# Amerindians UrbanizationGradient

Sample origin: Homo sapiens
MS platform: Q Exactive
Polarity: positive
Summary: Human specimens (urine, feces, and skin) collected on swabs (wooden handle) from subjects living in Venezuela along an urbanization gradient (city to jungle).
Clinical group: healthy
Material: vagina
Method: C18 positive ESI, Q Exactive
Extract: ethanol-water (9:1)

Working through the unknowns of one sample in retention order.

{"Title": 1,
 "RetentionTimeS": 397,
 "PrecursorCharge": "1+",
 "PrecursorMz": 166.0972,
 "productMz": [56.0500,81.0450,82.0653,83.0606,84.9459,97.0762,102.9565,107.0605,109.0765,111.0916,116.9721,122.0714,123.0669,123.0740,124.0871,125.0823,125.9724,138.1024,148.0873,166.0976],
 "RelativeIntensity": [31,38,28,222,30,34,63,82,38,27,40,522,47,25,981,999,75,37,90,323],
 "ann": ["","","","C4H7N2+ (loss of C4H5NO)","","","","C6H7N2+ (loss of C2H5NO)","","","","C6H8N3+ (loss of C2H4O)","","","C6H10N3+ (loss of C2H2O)","","","","C8H10N3+ (loss of H2O)","C8H12N3O+ precursor"]}
Annotation: Likely formula C8H11N3O ([M+H]+, ion C8H12N3O+).
Possible structures for C8H11N3O [M+H]+ (probability): N-[(2-methylpyrimidin-4-yl)methyl]acetamide, CC(=O)NCc1ccnc(C)n1 5%; CC(=O)Cc1cnc(C)nc1N (in silico) 5%; Cc1ncc(CCC=O)c(N)n1 (in silico) 3%; something else 87%

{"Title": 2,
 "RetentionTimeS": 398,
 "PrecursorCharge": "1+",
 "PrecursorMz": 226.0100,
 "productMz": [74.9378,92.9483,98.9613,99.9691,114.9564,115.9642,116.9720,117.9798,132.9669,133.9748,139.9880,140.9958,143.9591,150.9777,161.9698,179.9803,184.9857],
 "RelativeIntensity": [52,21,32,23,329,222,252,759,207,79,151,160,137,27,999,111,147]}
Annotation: Likely inorganic or metal-containing ion.

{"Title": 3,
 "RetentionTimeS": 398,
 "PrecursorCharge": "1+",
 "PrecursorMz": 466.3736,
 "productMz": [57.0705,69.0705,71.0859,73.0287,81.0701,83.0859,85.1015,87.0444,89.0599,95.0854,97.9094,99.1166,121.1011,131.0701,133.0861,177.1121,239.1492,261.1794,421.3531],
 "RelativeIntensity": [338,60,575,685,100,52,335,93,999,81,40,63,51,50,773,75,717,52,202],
 "ann": ["C4H9+","C5H9+","C5H11+","C3H5O2+","C6H9+","C6H11+","C6H13+","C4H7O2+","","C7H11+","","C7H15+","","C6H11O3+","","","C10H23O6+","","C23H49O6+ (loss of CH3NO)"]}
Annotation: Likely formula C24H48O7 ([M+NH4]+, ion C24H52NO7+). A better scan would help confirm this.
Possible structures for C24H48O7 [M+NH4]+ (probability): CCCCCCCCCCCCCC(=O)OCCOCCOCCOCCOCCO 5%; CCCCCCCCCCCCCOCCOCCOCCOCCOCCOC=O (in silico) 5%; CCCCCCCCCCCCOCCOCCOCCOCCOCCOC(C)=O 3%; something else 87%

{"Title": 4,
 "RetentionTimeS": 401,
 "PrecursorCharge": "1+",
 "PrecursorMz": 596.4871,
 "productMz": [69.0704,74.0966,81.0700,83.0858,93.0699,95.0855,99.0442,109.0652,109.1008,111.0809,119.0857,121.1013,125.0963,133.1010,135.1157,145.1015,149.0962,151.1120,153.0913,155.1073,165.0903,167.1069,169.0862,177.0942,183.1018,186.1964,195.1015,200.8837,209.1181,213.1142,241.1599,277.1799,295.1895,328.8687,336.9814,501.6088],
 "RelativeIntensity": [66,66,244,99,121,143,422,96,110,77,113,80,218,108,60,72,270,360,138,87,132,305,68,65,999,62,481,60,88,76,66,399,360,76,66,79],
 "ann": ["C5H9+","","C6H9+","C6H11+","C7H9+","C7H11+","C5H7O2+","C7H9O+","C8H13+","C7H11O+","C9H11+","","","","","C11H13+","C10H13O+","C10H15O+","C9H13O2+","C9H15O2+","C10H13O2+","C10H15O2+","C9H13O3+","","C10H15O3+","","C11H15O3+","","C12H17O3+","","C17H21O+","C17H25O3+","C17H27O4+","","",""]}
Annotation: Likely formula C35H62O6 ([M+NH4]+, ion C35H66NO6+). A better scan would help confirm this.

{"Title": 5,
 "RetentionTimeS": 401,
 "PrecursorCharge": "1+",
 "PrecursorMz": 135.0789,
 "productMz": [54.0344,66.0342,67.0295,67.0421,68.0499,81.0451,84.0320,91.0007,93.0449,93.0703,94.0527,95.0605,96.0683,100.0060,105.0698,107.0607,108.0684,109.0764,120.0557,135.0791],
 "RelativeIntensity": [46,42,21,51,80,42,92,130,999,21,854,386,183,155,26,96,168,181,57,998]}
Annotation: Precursor loses HCN to 108.0684. Fragments with one fitting formula: 107.0607 C6H7N2+, 95.0605 C5H7N2+, 93.0449 C5H5N2+, 68.0499 C4H6N+. Formula: undetermined. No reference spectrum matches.

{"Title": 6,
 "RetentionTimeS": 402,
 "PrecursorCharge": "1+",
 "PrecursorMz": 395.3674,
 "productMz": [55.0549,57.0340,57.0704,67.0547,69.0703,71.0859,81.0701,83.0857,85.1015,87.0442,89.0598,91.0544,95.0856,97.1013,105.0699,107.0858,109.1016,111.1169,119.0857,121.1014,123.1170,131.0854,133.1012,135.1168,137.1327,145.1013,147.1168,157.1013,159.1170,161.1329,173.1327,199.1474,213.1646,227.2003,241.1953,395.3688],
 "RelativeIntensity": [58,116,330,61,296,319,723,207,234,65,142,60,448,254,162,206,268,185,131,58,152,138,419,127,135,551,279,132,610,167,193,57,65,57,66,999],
 "ann": ["C4H7+","","C4H9+","C5H7+","C5H9+","C5H11+","C6H9+","C6H11+","C6H13+","","","C7H7+","C7H11+","C7H13+","C8H9+","C8H11+","C8H13+","C8H15+","C9H11+","","C9H15+","C10H11+","","C10H15+","C10H17+","C11H13+","C11H15+","C12H13+","C12H15+","C12H17+","C13H17+","C15H19+ (loss of C14H28)","C16H21+ (loss of C13H26)","","C18H25+ (loss of C11H22)","C29H47+ precursor"]}
Annotation: Likely formula C29H50O2 ([M+H-2H2O]+, ion C29H47+). Class: Steroids and steroid derivatives.

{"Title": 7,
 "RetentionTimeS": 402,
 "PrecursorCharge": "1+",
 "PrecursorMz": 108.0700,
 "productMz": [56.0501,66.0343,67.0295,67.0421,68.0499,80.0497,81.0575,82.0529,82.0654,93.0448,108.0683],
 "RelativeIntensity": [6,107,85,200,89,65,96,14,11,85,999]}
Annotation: Fragments with one fitting formula: 93.0448 C5H5N2+, 80.0497 C5H6N+, 68.0499 C4H6N+, 67.0295 C3H3N2+, 66.0343 C4H4N+. Formula: undetermined. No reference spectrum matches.

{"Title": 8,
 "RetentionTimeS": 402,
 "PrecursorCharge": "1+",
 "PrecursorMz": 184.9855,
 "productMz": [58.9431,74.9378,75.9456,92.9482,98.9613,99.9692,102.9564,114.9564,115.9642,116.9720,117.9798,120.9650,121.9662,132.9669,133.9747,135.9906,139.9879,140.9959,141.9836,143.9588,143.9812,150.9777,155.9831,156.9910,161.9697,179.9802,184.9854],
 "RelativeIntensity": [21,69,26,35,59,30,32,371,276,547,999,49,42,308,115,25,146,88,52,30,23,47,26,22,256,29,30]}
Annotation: Likely inorganic or metal-containing ion.
